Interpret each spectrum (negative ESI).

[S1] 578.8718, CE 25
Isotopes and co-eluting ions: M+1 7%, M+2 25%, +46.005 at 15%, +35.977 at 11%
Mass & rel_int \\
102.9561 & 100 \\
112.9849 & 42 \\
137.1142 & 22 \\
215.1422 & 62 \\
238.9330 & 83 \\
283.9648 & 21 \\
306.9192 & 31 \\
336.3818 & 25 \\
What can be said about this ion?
Reads as inorganic or metal-containing ion. Retention time: 19.5 min.

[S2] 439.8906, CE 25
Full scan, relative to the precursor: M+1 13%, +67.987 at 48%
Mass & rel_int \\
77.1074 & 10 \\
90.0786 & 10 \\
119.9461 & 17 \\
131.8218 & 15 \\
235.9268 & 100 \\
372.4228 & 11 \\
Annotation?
Reads as inorganic or metal-containing ion. Retention time: 19.5 min.

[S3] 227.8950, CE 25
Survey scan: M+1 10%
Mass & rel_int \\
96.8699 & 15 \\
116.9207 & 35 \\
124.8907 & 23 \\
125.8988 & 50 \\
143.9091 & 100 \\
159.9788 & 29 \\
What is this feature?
Reads as inorganic or metal-containing ion. Retention time: 19.5 min.

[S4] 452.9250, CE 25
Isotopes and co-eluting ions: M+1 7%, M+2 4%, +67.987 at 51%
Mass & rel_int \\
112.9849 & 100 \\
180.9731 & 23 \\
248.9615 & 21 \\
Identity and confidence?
Reads as inorganic or metal-containing ion. Retention time: 19.5 min.

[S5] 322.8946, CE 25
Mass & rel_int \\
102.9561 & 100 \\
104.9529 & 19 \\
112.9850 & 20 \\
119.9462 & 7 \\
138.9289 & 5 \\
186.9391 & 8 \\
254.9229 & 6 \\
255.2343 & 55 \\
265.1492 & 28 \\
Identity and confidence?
Reads as inorganic or metal-containing ion. The spectrum may be mixed. Retention time: 19.5 min.

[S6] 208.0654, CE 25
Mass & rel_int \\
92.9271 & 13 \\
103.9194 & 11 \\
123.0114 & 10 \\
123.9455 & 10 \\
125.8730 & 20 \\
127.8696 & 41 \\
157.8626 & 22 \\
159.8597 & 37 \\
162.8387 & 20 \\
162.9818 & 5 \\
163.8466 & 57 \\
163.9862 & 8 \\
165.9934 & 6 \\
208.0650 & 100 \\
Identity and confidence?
Reads as inorganic or metal-containing ion. The spectrum may be mixed. Retention time: 19.5 min.

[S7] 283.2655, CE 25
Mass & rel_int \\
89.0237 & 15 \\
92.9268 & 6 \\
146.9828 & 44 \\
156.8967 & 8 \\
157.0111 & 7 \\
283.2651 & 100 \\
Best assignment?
Best ion formula, uncertain: C18H35O2-. This scan alone may not settle the call. The spectrum may be mixed. Retention time: 19.5 min.

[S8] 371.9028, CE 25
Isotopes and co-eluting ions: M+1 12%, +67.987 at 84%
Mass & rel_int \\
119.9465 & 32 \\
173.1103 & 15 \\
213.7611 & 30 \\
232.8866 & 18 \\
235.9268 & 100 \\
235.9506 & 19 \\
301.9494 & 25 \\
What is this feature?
Reads as inorganic or metal-containing ion. Retention time: 19.5 min.

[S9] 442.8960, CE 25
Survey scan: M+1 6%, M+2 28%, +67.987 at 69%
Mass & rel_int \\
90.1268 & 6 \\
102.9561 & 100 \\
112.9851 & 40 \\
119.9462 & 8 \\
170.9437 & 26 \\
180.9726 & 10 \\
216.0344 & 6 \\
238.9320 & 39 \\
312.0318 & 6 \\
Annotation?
Reads as inorganic or metal-containing ion. Retention time: 19.5 min.

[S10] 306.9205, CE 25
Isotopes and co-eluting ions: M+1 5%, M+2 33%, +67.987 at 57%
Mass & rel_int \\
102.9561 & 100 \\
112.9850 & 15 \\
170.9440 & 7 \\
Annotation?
Reads as inorganic or metal-containing ion. Retention time: 19.5 min.

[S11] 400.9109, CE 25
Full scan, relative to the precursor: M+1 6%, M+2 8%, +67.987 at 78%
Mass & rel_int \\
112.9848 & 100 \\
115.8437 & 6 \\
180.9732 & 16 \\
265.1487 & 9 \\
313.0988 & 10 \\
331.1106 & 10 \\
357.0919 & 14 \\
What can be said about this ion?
Reads as inorganic or metal-containing ion. Retention time: 19.4 min.

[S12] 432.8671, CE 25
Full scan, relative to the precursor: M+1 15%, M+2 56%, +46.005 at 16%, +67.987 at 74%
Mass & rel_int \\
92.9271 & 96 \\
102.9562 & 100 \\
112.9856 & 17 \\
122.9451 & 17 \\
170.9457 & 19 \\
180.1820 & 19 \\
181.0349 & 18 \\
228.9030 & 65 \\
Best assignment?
Reads as inorganic or metal-containing ion. Retention time: 19.5 min.

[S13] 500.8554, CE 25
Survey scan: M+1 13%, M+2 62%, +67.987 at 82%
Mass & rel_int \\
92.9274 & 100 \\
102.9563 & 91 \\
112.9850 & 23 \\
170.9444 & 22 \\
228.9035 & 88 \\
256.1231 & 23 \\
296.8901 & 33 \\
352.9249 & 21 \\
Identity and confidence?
Reads as inorganic or metal-containing ion. Retention time: 19.5 min.

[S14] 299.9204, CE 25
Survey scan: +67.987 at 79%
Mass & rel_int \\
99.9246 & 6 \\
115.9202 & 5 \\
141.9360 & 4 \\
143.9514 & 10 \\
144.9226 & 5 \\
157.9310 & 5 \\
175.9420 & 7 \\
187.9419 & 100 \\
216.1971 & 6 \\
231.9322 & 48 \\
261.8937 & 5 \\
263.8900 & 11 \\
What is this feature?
Reads as inorganic or metal-containing ion. Retention time: 19.5 min.

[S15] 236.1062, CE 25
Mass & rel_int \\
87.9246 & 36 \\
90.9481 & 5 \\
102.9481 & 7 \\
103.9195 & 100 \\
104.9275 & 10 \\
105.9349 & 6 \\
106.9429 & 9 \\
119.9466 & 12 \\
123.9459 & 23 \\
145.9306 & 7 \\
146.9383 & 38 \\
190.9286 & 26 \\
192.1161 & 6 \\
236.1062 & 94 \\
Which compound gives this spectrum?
Reads as inorganic or metal-containing ion. The spectrum may be mixed. Retention time: 19.5 min.

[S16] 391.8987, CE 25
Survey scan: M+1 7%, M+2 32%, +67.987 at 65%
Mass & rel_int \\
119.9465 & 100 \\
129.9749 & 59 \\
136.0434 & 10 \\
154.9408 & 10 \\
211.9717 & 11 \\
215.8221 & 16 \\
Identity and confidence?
Reads as inorganic or metal-containing ion. Retention time: 19.5 min.

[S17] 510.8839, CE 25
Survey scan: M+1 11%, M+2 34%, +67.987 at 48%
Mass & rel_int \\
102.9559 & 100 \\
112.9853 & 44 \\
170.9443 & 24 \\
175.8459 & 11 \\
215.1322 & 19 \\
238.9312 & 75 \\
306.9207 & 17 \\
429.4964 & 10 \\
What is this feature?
Reads as inorganic or metal-containing ion. Retention time: 19.5 min.

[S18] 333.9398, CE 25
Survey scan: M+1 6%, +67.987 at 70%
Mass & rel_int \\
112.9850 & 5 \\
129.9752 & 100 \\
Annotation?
Reads as inorganic or metal-containing ion. This scan alone may not settle the call. Retention time: 19.4 min.

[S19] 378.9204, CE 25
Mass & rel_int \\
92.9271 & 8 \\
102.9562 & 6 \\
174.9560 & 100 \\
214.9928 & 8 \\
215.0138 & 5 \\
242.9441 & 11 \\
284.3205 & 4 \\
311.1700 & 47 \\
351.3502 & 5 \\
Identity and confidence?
Reads as inorganic or metal-containing ion. This scan alone may not settle the call. The spectrum may be mixed. Retention time: 19.5 min.

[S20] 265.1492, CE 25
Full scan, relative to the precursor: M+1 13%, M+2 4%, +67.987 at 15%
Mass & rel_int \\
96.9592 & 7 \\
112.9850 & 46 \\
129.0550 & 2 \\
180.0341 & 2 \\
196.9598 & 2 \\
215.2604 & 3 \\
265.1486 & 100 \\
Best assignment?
Reads as inorganic or metal-containing ion. Retention time: 19.5 min.

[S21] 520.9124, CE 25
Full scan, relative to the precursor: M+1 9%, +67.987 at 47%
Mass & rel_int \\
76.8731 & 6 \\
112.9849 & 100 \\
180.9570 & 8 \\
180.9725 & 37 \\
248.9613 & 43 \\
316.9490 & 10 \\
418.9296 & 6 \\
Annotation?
Reads as inorganic or metal-containing ion. Retention time: 19.4 min.

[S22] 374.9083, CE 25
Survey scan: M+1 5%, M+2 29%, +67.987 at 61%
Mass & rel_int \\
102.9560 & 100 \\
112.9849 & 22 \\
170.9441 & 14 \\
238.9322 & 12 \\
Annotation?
Reads as salt cluster ion (C5H5O10ClNa5-). Retention time: 19.5 min.

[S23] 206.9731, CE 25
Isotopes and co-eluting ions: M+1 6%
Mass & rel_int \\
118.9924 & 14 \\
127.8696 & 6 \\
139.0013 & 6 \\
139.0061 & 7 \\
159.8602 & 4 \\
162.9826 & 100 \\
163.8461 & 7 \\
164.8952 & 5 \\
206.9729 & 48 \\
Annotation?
Reads as inorganic or metal-containing ion. Retention time: 19.5 min.

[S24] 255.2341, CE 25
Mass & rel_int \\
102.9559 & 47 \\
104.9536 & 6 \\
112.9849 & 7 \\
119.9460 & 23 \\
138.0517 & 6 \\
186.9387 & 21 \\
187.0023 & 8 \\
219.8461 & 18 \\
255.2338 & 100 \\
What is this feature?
The ion is C16H31O2-. Some main peaks are unassigned, so the spectrum may be mixed. The spectrum may be mixed. Retention time: 19.5 min.

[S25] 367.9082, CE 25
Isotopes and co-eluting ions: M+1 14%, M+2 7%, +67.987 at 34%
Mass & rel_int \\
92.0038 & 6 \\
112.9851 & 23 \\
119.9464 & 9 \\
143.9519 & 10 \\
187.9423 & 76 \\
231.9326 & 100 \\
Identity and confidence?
Reads as inorganic or metal-containing ion. Retention time: 19.5 min.

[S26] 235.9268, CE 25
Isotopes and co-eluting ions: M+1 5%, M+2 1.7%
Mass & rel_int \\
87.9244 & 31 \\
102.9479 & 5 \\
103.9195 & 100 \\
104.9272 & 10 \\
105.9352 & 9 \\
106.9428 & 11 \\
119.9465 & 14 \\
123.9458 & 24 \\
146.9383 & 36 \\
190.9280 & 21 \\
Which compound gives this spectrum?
Reads as inorganic or metal-containing ion. Retention time: 19.5 min.

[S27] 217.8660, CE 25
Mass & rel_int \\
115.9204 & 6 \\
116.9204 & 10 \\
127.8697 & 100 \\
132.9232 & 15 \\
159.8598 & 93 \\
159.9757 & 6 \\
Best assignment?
Reads as inorganic or metal-containing ion. Retention time: 19.5 min.

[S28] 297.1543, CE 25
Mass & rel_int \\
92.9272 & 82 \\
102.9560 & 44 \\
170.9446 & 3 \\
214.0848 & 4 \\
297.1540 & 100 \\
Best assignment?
Reads as inorganic or metal-containing ion. The spectrum may be mixed. Retention time: 19.5 min.

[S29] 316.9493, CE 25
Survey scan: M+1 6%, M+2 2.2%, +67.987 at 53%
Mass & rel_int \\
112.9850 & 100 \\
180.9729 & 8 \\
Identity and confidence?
Reads as salt cluster ion (C5HO6F6Na2-). Retention time: 19.5 min.

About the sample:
Organism: Homo sapiens
Instrument: ABI Sciex 6600 TripleTOF
Preparation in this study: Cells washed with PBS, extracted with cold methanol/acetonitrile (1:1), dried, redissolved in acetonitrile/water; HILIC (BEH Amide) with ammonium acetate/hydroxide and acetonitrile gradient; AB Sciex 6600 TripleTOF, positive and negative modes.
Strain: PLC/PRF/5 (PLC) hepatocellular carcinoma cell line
Material: Cultured cells
Genotype: circLARP2 knockout
Run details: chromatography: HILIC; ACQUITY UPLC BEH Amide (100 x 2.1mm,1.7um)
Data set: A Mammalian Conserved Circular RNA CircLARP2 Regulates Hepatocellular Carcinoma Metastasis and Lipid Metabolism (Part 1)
